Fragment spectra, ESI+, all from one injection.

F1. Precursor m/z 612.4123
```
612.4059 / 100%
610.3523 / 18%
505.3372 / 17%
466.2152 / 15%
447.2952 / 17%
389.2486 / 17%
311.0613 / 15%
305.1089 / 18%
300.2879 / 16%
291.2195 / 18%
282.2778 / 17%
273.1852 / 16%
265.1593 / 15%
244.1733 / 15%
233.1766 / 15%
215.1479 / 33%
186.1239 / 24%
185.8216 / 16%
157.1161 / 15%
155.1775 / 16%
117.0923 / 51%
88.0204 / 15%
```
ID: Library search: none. No confident formula. By mass alone: 117.0923 C6H13O2+. Retention time: 8.4 min.

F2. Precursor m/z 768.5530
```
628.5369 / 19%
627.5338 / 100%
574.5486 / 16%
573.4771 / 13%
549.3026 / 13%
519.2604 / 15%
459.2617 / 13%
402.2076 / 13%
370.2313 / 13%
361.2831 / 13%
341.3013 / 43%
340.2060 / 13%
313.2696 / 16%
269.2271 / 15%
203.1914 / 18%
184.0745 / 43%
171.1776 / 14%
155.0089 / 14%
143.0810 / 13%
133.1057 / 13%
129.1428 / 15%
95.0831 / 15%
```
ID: The ion is C43H79NO8P+. Retention time: 8.2 min.

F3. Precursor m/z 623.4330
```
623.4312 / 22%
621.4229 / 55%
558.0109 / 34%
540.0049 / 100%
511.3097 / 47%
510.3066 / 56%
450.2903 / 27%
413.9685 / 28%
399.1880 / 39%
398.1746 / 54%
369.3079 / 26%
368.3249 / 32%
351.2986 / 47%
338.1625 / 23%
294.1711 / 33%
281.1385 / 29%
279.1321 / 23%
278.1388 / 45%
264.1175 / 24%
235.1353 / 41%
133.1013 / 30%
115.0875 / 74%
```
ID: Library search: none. No confident formula. By mass alone: 133.1013 C10H13+, 115.0875 C5H11N2O+. Retention time: 10.0 min.

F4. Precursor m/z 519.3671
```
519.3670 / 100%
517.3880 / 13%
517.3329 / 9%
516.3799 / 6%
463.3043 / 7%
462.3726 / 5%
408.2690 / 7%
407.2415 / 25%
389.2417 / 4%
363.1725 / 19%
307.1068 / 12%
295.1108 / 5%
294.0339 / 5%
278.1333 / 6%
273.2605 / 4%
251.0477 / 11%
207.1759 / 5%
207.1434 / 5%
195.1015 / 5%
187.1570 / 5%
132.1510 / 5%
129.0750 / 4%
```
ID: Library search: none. No confident formula. Mass differences fit C4H8 to 463.3043. Retention time: 10.4 min.

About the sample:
Study organism: Homo sapiens
Mass spectrometer: maXis
Preparation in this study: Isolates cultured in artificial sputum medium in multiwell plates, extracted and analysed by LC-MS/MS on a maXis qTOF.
Medium: artificial sputum medium
Material: culture
Project: CF Strains ASM Media
